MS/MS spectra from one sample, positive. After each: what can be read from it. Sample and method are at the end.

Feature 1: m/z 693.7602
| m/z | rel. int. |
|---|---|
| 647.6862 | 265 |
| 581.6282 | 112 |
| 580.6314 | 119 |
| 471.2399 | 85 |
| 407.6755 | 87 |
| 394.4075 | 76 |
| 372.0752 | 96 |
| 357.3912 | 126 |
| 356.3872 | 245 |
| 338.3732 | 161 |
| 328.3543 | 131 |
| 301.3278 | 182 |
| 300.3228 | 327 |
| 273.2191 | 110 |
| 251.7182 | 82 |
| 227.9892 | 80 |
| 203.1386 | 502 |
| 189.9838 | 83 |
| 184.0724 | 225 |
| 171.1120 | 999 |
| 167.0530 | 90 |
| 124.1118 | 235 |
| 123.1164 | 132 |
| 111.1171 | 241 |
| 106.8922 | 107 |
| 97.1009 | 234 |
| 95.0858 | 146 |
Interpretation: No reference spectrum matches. Formula: undetermined. By mass alone: 124.1118 C8H14N+, 123.1164 C9H15+, 111.1171 C8H15+, 97.1009 C7H13+, 95.0858 C7H11+. Eluted at 4247 s.

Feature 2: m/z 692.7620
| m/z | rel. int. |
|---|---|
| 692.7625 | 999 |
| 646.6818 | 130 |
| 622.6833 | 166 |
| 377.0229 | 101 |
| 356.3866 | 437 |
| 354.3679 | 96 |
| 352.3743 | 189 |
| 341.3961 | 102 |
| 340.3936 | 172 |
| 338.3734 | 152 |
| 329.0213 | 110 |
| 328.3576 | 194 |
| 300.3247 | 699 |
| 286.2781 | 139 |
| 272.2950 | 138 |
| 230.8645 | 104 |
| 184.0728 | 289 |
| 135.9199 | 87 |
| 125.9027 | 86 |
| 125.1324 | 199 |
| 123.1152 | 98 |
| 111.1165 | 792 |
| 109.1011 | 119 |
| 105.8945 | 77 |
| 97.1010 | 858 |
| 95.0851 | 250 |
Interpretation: Reads as inorganic or metal-containing ion. This scan alone may not settle the call. Eluted at 4251 s.

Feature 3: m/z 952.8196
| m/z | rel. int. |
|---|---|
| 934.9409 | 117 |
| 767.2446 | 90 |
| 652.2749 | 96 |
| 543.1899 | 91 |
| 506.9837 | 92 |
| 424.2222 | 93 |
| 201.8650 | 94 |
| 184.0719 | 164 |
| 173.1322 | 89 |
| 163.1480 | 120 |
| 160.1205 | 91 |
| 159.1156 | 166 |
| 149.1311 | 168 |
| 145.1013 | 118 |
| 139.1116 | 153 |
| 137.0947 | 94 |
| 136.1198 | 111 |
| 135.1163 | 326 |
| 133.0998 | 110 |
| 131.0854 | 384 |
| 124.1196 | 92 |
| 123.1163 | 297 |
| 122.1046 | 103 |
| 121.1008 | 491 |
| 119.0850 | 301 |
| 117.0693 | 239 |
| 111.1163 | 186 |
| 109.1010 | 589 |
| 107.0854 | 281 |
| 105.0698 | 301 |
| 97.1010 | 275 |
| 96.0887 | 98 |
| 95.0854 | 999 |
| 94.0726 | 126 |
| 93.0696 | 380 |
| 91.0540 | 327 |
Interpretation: Best ion formula, uncertain: C61H108NO6+. Eluted at 4229 s.

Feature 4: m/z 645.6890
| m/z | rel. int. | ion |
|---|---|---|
| 559.5995 | 47 |  |
| 558.5981 | 39 |  |
| 517.5529 | 73 |  |
| 516.5485 | 49 |  |
| 491.5357 | 40 |  |
| 490.5336 | 60 |  |
| 391.4108 | 43 |  |
| 390.4091 | 59 |  |
| 376.3923 | 42 |  |
| 295.2993 | 41 | C20H39O+ |
| 253.2523 | 49 | C17H33O+ |
| 250.2520 | 45 |  |
| 225.2204 | 51 | C15H29O+ |
| 211.2049 | 51 | C14H27O+ |
| 207.2104 | 49 | C15H27+ |
| 197.1890 | 44 | C13H25O+ |
| 193.1943 | 48 | C14H25+ |
| 183.1741 | 61 | C12H23O+ |
| 179.1789 | 76 | C13H23+ |
| 169.1582 | 60 | C11H21O+ |
| 165.1634 | 220 | C12H21+ |
| 155.1424 | 52 | C10H19O+ |
| 151.1476 | 346 | C11H19+ |
| 141.1270 | 118 | C9H17O+ |
| 140.1066 | 43 |  |
| 137.1321 | 438 | C10H17+ |
| 127.1115 | 71 | C8H15O+ |
| 125.1322 | 165 | C9H17+ |
| 123.1166 | 953 | C9H15+ |
| 121.1009 | 61 | C9H13+ |
| 113.0960 | 122 | C7H13O+ |
| 111.1166 | 362 | C8H15+ |
| 109.1010 | 999 | C8H13+ |
| 99.0803 | 208 | C6H11O+ |
| 97.1011 | 511 | C7H13+ |
| 95.0854 | 643 | C7H11+ |
Interpretation: Best ion formula, uncertain: C45H89O+. Eluted at 4224 s.

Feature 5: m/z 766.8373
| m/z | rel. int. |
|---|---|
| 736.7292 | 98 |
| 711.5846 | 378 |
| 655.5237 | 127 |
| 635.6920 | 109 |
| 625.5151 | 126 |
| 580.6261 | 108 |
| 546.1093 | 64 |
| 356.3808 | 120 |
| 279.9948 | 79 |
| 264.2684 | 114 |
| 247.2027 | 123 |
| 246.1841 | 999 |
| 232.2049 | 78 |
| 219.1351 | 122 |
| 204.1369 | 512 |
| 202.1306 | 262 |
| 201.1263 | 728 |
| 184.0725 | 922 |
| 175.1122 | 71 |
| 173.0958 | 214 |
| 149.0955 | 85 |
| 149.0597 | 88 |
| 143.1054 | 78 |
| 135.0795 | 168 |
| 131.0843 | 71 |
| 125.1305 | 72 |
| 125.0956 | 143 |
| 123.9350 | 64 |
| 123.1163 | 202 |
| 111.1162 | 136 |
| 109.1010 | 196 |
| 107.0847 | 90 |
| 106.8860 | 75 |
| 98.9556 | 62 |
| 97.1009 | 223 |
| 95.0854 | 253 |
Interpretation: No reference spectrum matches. Formula: undetermined. By mass alone: 123.1163 C9H15+, 111.1162 C8H15+, 109.1010 C8H13+, 97.1009 C7H13+, 95.0854 C7H11+. Eluted at 4247 s.

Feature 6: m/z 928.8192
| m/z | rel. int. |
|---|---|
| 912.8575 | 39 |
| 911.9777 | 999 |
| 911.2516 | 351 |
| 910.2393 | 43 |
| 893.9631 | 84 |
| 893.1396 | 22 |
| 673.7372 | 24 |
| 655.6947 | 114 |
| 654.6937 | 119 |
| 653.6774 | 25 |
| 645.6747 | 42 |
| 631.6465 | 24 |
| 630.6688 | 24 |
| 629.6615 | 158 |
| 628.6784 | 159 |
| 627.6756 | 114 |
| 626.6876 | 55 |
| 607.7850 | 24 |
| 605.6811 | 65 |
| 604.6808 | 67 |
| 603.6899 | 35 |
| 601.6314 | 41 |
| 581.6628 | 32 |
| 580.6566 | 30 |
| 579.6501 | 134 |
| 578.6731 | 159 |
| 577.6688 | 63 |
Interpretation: Best ion formula, uncertain: C59H108NO6+. The selected precursor is its M+2 isotope peak. Eluted at 4255 s.

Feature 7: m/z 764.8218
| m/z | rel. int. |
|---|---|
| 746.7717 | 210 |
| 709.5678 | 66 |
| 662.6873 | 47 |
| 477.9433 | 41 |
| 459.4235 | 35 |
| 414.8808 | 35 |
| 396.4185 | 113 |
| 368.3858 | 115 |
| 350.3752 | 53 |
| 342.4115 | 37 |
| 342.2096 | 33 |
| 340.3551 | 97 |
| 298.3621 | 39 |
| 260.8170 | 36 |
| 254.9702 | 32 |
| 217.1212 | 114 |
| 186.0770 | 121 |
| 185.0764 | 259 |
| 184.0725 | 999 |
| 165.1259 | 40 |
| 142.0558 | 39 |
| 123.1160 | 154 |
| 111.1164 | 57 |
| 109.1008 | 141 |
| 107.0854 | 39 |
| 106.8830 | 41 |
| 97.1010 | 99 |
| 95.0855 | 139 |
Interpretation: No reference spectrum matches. Formula: undetermined. By mass alone: 111.1164 C8H15+, 109.1008 C8H13+, 97.1010 C7H13+, 95.0855 C7H11+. Eluted at 4234 s.

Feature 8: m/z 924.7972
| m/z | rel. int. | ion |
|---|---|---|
| 907.8972 | 277 |  |
| 651.6381 | 108 | C46H83O+ |
| 625.6298 | 22 |  |
| 623.6244 | 126 |  |
| 605.6727 | 46 |  |
| 580.5834 | 35 |  |
| 579.6427 | 999 | C40H83O+ |
| 577.6819 | 55 |  |
| 311.2799 | 44 |  |
| 293.2612 | 23 |  |
Interpretation: Best ion formula, uncertain: C59H106NO6+. Eluted at 4250 s.

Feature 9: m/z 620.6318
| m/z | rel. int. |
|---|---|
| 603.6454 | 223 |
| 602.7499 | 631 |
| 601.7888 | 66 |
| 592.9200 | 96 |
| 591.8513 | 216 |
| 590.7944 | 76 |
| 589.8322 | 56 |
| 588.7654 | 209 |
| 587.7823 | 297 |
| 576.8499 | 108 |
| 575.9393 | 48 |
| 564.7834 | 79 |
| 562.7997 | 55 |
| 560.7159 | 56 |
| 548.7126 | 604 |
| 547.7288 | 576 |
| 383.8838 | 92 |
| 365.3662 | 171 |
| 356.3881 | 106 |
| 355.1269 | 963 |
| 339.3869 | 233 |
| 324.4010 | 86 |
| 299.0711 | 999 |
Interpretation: Composition C41H82NO2+; not identified further. This scan alone may not settle the call. Eluted at 4237 s.

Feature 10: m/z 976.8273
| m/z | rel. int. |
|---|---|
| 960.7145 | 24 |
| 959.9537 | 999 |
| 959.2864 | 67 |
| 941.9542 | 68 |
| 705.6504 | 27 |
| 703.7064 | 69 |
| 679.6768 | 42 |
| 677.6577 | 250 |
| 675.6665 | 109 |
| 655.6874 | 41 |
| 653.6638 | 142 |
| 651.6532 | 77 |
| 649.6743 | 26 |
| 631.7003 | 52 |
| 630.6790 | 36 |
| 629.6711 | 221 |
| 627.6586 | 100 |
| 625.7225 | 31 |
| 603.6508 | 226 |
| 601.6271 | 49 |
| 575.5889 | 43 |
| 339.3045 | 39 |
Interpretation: Best ion formula, uncertain: C63H110NO6+. Much of the strong signal is not assigned to this ion. Eluted at 4237 s.

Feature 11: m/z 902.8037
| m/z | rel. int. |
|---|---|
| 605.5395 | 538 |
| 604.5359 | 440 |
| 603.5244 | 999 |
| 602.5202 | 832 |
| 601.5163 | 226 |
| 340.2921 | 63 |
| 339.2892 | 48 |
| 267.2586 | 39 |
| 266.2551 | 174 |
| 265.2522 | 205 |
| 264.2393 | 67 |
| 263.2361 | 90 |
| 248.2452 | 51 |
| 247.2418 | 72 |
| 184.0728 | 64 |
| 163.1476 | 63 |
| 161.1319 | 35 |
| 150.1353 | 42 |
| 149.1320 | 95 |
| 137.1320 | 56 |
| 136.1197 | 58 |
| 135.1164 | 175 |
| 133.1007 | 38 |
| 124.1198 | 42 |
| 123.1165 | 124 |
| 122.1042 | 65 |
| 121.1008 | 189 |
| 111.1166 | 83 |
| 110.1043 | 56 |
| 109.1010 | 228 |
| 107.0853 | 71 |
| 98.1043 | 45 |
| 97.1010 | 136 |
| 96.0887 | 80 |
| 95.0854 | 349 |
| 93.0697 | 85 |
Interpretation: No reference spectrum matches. Formula: undetermined. By mass alone: 163.1476 C12H19+, 149.1320 C11H17+, 137.1320 C10H17+, 135.1164 C10H15+, 123.1165 C9H15+, 121.1008 C9H13+, 111.1166 C8H15+, 109.1010 C8H13+, 107.0853 C8H11+, 97.1010 C7H13+, 95.0854 C7H11+, 93.0697 C7H9+. Eluted at 4232 s.

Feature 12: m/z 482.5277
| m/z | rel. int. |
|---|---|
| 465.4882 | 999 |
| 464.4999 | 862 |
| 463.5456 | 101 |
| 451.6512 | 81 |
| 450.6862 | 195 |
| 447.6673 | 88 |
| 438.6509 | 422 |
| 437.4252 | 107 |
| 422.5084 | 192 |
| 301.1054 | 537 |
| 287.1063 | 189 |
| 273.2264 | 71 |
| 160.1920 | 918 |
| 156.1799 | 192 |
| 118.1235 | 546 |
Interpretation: Composition C32H68NO+; not identified further. This scan alone may not settle the call. Much of the strong signal is not assigned to this ion. Eluted at 4235 s.

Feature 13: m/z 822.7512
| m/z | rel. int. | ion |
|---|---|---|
| 805.8912 | 88 |  |
| 579.6292 | 48 |  |
| 577.6387 | 253 |  |
| 551.5991 | 999 |  |
| 550.5902 | 28 |  |
| 549.6000 | 926 | C38H77O+ |
| 523.5850 | 256 |  |
| 521.6492 | 89 |  |
Interpretation: Best ion formula, uncertain: C51H100NO6+. This scan alone may not settle the call. Eluted at 4236 s.

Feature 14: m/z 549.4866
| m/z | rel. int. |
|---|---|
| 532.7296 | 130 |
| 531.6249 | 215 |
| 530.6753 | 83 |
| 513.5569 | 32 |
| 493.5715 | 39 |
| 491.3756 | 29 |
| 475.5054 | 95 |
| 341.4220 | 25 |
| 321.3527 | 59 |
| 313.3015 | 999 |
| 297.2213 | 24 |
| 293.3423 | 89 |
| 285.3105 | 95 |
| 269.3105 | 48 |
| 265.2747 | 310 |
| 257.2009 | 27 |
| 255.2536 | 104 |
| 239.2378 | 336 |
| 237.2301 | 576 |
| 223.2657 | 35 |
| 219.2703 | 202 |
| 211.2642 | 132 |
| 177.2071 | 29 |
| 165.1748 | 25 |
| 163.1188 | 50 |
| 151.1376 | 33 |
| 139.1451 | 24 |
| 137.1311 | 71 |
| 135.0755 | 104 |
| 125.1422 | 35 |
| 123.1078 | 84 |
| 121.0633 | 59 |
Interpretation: Composition C35H65O4+; not identified further. This scan alone may not settle the call. Eluted at 4230 s.

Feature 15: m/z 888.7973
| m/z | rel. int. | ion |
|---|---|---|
| 871.8724 | 476 |  |
| 853.9503 | 56 |  |
| 629.7642 | 21 |  |
| 617.6890 | 121 | C44H89+ |
| 615.6702 | 112 |  |
| 603.6549 | 546 |  |
| 601.6929 | 154 |  |
| 591.6752 | 185 | C42H87+ |
| 590.5709 | 25 |  |
| 589.6649 | 999 | C42H85+ |
| 587.6600 | 44 |  |
| 577.6739 | 55 |  |
| 575.6517 | 101 | C41H83+ |
| 565.7618 | 29 |  |
| 563.7481 | 35 |  |
| 561.6367 | 43 | C40H81+ |
Interpretation: Best ion formula, uncertain: C56H106NO6+. Eluted at 4250 s.

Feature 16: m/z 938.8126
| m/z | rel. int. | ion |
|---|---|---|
| 922.6445 | 43 |  |
| 921.9509 | 999 |  |
| 921.3273 | 98 |  |
| 920.2152 | 22 |  |
| 903.9603 | 54 |  |
| 665.6672 | 100 |  |
| 653.6820 | 101 | C43H89O3+ |
| 651.6757 | 201 | C47H87+ |
| 639.6696 | 210 |  |
| 637.6375 | 88 |  |
| 625.6495 | 77 | C41H85O3+ |
| 617.6810 | 60 |  |
| 615.6436 | 22 |  |
| 605.6708 | 25 |  |
| 593.6514 | 28 |  |
| 592.6760 | 22 |  |
| 591.6651 | 473 |  |
| 589.6569 | 50 |  |
| 563.6259 | 35 |  |
| 313.2882 | 46 | C23H37+ |
Interpretation: Best ion formula, uncertain: C60H108NO6+. Eluted at 4244 s.

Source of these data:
Species: Homo sapiens
Instrument: LTQ Orbitrap Velos
Study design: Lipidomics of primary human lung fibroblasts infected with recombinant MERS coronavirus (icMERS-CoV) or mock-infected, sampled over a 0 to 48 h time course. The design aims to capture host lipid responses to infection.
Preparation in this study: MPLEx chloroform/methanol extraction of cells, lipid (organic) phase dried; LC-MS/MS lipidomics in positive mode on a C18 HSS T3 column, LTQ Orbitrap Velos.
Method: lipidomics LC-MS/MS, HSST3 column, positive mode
Material: primary lung fibroblasts
Treatment: icMERS-CoV infection
Time: 24 h
Project: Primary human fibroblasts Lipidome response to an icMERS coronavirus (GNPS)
